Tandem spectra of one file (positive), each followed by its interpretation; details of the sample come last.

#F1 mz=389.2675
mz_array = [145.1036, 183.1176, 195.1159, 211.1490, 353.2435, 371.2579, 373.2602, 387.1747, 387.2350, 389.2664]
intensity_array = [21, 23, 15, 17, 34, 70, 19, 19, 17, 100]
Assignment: The ion is C24H37O4+. Elutes at 3.5 min.

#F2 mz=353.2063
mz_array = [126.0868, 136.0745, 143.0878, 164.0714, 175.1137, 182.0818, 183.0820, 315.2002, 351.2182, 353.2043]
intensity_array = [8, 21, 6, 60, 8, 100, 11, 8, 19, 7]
assignment = ["", "C8H10NO+", "", "", "", "C12H10N2+•", "", "", "", "C18H29N2O5+ (precursor)"]
Assignment: Tentative composition C18H29N2O5+. (p = 0.81). Elutes at 3.5 min.
Ranked candidates for C18H28N2O5 [M+H]+: CC(C)(C)OC(=O)NC(C=CC(=O)OC1CCC1)CC1CCNC1=O, p=0.19; CCOC(=O)CCCCCC1C(=O)NC(=O)N(C2CCCCC2)C1=O, p=0.05; none of these, p=0.76

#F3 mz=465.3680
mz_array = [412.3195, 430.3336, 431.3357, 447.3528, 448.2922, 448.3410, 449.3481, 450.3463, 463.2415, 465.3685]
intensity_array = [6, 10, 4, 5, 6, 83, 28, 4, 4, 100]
assignment = ["C27H42NO2+ (loss of 2 H2O + NH3)", "", "", "C27H47N2O3+ (loss of H2O)", "", "C27H46NO4+ (loss of NH3)", "C27H47NO4+•", "", "", "C27H49N2O4+ (precursor)"]
Assignment: Likely formula C27H48N2O4 ([M+H]+, ion C27H49N2O4+). Likely class: Steroids and steroid derivatives. (p = 0.73). Elutes at 3.5 min.
Ranked candidates for C27H48N2O4 [M+H]+: CC(CCC(=O)NCCCN)C1CCC2C3C(O)C(O)C4CC(O)CCC4(C)C3CCC12C (in silico), p=0.15; CC(CCC(=O)NCCCN)C1C(O)CC2C3C(O)CC4CC(O)CCC4(C)C3CCC21C (in silico), p=0.04; none of these, p=0.81

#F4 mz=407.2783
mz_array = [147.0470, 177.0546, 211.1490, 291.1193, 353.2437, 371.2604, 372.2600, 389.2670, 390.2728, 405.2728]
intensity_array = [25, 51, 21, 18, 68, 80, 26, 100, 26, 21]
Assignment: The ion is C24H39O5+. Elutes at 3.5 min.

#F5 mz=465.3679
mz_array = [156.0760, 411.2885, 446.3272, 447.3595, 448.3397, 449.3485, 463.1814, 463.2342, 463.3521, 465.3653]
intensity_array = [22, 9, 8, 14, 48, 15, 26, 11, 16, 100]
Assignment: Tentative composition C27H49N2O4+. Elutes at 3.5 min.

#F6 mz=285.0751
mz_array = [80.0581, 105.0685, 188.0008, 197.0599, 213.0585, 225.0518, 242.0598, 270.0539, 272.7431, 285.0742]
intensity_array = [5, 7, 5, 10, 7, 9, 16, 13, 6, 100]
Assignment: The ion is C16H13O5+. Elutes at 3.5 min.

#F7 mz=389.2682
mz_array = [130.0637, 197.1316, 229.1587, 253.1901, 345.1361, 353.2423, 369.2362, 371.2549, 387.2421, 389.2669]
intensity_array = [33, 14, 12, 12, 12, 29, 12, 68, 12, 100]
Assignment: Likely formula C24H36O4 ([M+H]+, ion C24H37O4+). Elutes at 3.5 min.

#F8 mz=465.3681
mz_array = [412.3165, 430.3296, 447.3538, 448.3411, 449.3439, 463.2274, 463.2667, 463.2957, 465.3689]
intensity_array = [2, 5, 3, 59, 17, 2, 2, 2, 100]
assignment = ["", "C27H44NO3+ (loss of H2O + NH3)", "C27H47N2O3+ (loss of H2O)", "C27H46NO4+ (loss of NH3)", "", "", "", "", "C27H49N2O4+ (precursor)"]
Assignment: Likely formula C27H48N2O4 ([M+H]+, ion C27H49N2O4+). Likely class: Steroids and steroid derivatives. (p = 0.74). Elutes at 3.5 min.
Ranked candidates for C27H48N2O4 [M+H]+: CC(CCC(=O)NCCCN)C1CCC2C3C(O)C(O)C4CC(O)CCC4(C)C3CCC12C (in silico), p=0.15; CC(CCC(=O)NCCCN)C1C(O)CC2C3C(O)CC4CC(O)CCC4(C)C3CCC21C (in silico), p=0.04; none of these, p=0.81

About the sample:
Organism or sample type: Mus musculus
Mass spectrometer: Bruker impact HD (Q-TOF)
Preparation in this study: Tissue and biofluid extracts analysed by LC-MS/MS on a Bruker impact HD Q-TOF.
Time: embryonic day 17.5
Material: feces
Treatment: poly(I:C) (maternal immune stimulation)
Data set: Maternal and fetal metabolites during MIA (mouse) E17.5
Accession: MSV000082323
